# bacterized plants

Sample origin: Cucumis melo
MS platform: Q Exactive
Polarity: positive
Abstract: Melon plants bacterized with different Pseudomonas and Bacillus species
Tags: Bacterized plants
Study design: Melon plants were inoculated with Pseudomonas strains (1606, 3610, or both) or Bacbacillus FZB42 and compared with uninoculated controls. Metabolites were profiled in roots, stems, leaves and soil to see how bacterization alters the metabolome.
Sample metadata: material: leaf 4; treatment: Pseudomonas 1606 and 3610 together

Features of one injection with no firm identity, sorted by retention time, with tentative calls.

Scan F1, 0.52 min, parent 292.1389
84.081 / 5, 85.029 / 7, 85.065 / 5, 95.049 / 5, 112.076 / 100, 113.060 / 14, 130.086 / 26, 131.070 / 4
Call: Likely formula C12H21NO7 ([M+H]+, ion C12H22NO7+). Estimated probability 0.73.
Peak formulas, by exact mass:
- 131.070 C6H11O3+ (C6H11NO4 lost)
- 130.086 C6H12NO2+ (C6H10O5 lost)
- 113.060 C6H9O2+ (C6H13NO5 lost)
- 112.076 C6H10NO+ (C6H12O6 lost)
- 95.049 C6H7O+ (C6H15NO6 lost)
- 85.065 C5H9O+
- 85.029 C4H5O2+
- 84.081 C5H10N+

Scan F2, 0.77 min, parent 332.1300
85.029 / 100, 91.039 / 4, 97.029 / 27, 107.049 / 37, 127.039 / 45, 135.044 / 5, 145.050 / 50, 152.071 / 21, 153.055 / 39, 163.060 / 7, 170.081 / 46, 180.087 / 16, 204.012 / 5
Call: Small ions: 170.081 C8H12NO3+, 163.060 C6H11O5+, 153.055 C8H9O3+, 152.071 C8H10NO2+, 145.050 C6H9O4+, 127.039 C6H7O3+, 107.049 C7H7O+, 97.029 C5H5O2+, 85.029 C4H5O2+.

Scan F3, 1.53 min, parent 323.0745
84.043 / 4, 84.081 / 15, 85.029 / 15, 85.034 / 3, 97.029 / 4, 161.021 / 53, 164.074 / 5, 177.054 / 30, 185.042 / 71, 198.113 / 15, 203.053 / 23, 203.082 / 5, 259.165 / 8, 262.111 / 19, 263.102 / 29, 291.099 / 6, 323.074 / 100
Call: Losses from the precursor: C6H10O5 to 161.021. Small ions: 97.029 C5H5O2+, 85.029 C4H5O2+, 84.081 C5H10N+. Commonly read as 84.081 (lysine or pipecolate immonium), though other structures fit.

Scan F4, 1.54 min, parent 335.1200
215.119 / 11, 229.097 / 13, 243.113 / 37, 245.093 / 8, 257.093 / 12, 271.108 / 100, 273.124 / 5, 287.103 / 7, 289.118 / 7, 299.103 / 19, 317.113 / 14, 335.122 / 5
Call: Formula candidates: C17H17F2N2O3+ 0.11.

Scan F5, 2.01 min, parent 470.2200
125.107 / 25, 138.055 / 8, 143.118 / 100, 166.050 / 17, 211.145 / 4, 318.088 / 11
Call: Small ions: 143.118 C7H15N2O+, 138.055 C7H8NO2+, 125.107 C7H13N2+. Formula candidates: C27H28N5O3+ 0.13.

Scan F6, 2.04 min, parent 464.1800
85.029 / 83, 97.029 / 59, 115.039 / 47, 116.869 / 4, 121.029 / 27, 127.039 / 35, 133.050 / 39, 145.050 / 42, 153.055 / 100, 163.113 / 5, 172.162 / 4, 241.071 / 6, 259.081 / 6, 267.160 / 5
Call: Small ions: 153.055 C8H9O3+, 115.039 C5H7O3+, 97.029 C5H5O2+, 85.029 C4H5O2+. Formula candidates: C23H27N3NaO6+ 0.34.

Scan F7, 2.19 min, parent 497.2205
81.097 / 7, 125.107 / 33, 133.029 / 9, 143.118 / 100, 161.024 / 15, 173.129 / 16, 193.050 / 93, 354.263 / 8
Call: Small ions: 173.129 C8H17N2O2+, 143.118 C7H15N2O+, 125.107 C7H13N2+.

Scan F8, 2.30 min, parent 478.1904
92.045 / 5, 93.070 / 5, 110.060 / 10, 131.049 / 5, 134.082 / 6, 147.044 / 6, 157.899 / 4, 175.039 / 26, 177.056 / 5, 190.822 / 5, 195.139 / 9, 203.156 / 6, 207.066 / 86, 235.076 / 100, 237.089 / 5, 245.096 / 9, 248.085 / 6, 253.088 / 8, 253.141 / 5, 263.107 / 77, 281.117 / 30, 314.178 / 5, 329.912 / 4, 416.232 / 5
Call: Small ions: 134.082 C5H12NO3+, 110.060 C6H8NO+.

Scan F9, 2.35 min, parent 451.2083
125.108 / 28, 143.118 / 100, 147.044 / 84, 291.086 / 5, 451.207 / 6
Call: Likely formula C22H30N2O8 ([M+H]+, ion C22H31N2O8+). Estimated probability 0.88.
Peak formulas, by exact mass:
- 451.207 precursor
- 291.086 C15H15O6+ (C7H16N2O2 lost)
- 147.044 C9H7O2+
- 143.118 C7H15N2O+
- 125.108 C7H13N2+

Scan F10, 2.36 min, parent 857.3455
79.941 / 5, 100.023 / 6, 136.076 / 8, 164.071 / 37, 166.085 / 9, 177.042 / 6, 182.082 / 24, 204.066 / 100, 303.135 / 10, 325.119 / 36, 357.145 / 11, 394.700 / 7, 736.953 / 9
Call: Likely formula C41H52N4O16 ([M+H]+, ion C41H53N4O16+). Estimated probability 0.78.
Peak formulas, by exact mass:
- 357.145 C19H21N2O5+
- 325.119 C18H17N2O4+
- 303.135 C16H19N2O4+
- 204.066 C11H10NO3+
- 182.082 C9H12NO3+
- 164.071 C9H10NO2+
- 136.076 C8H10NO+

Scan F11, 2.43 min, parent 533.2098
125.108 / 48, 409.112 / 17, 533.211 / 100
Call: Likely formula C24H34N2O10 ([M+Na]+, ion C24H34N2NaO10+). This ion alone may not settle the call. Estimated probability 0.83.
Peak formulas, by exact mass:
- 533.211 precursor
- 125.108 C7H13N2+

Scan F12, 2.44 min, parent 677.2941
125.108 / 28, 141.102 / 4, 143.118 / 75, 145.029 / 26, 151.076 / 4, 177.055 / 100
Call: Small ions: 143.118 C7H15N2O+, 125.108 C7H13N2+.

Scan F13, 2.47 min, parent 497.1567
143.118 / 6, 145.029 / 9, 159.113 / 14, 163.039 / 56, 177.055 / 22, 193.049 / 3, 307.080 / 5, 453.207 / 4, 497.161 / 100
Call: Formula candidates: C25H25N2O9+ 0.51. Assuming C25H25N2O9+: assigned ions: 193.049 C10H9O4+, 177.055 C10H9O3+, 163.039 C9H7O3+, 159.113 C7H15N2O2+, 145.029 C9H5O2+, 143.118 C7H15N2O+.

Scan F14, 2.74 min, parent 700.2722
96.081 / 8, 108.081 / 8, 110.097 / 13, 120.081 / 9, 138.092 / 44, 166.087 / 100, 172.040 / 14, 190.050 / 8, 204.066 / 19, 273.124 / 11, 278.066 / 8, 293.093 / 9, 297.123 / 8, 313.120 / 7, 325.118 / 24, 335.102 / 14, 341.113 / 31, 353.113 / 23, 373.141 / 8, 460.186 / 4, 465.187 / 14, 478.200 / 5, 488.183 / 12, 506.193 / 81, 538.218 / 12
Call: Best ion formula, uncertain: C34H42N3O13+. Estimated probability 0.67.
Peak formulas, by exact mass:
- 538.218 C28H32N3O8+ (C6H10O5 lost)
- 506.193 C27H28N3O7+ (C7H14O6 lost)
- 488.183 C27H26N3O6+
- 465.187 C22H29N2O9+
- 460.186 C26H26N3O5+
- 373.141 C19H21N2O6+
- 353.113 C19H17N2O5+
- 341.113 C18H17N2O5+
- 335.102 C16H17NO7+•
- 325.118 C18H17N2O4+
- 313.120 C17H17N2O4+
- 297.123 C17H17N2O3+
- 293.093 C17H13N2O3+
- 278.066 C13H12NO6+
- 273.124 C15H17N2O3+
- 204.066 C11H10NO3+
- 190.050 C10H8NO3+
- 172.040 C10H6NO2+
- 166.087 C9H12NO2+
- 138.092 C8H12NO+
- 120.081 C8H10N+
- 110.097 C7H12N+
- 108.081 C7H10N+
- 96.081 C6H10N+

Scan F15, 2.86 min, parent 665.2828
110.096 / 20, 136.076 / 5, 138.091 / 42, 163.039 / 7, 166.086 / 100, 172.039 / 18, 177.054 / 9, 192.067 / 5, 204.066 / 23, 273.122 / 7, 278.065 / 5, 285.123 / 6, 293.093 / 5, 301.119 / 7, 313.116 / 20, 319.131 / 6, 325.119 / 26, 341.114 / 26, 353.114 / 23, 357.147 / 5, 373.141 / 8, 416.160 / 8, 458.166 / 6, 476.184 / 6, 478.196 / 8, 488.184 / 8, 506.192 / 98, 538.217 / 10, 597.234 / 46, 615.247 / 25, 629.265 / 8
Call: Small ions: 138.091 C8H12NO+, 136.076 C8H10NO+, 110.096 C7H12N+. Formula candidates: C34H41N4O10+ 0.09.

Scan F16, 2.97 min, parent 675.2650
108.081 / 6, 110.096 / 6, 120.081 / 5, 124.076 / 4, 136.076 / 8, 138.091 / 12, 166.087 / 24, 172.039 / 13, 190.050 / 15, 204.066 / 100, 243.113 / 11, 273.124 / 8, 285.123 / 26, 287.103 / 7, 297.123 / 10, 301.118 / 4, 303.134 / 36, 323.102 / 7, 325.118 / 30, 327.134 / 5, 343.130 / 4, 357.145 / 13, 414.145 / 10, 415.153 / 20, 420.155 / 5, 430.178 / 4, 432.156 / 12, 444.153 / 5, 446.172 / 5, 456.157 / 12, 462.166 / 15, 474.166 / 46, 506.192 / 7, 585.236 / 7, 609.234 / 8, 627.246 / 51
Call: Best ion formula, uncertain: C35H39N4O10+. This ion alone may not settle the call. Estimated probability 0.59.
Peak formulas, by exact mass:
- 627.246 C34H35N4O8+ (CH4O2 lost)
- 609.234 C34H33N4O7+ (CH6O3 lost)
- 585.236 C32H33N4O7+ (C3H6O3 lost)
- 506.192 C27H28N3O7+ (C8H11NO3 lost)
- 474.166 C26H24N3O6+
- 462.166 C25H24N3O6+
- 456.157 C26H22N3O5+
- 446.172 C25H24N3O5+
- 432.156 C24H22N3O5+
- 420.155 C23H22N3O5+
- 414.145 C24H20N3O4+
- 357.145 C19H21N2O5+
- 343.130 C18H19N2O5+
- 327.134 C18H19N2O4+
- 325.118 C18H17N2O4+
- 323.102 C18H15N2O4+
- 303.134 C16H19N2O4+
- 301.118 C16H17N2O4+
- 297.123 C17H17N2O3+
- 287.103 C15H15N2O4+
- 285.123 C16H17N2O3+
- 273.124 C15H17N2O3+
- 243.113 C14H15N2O2+
- 204.066 C11H10NO3+
- 190.050 C10H8NO3+
- 172.039 C10H6NO2+
- 166.087 C9H12NO2+
- 138.091 C8H12NO+
- 136.076 C8H10NO+
- 124.076 C7H10NO+
- 120.081 C8H10N+
- 110.096 C7H12N+
- 108.081 C7H10N+
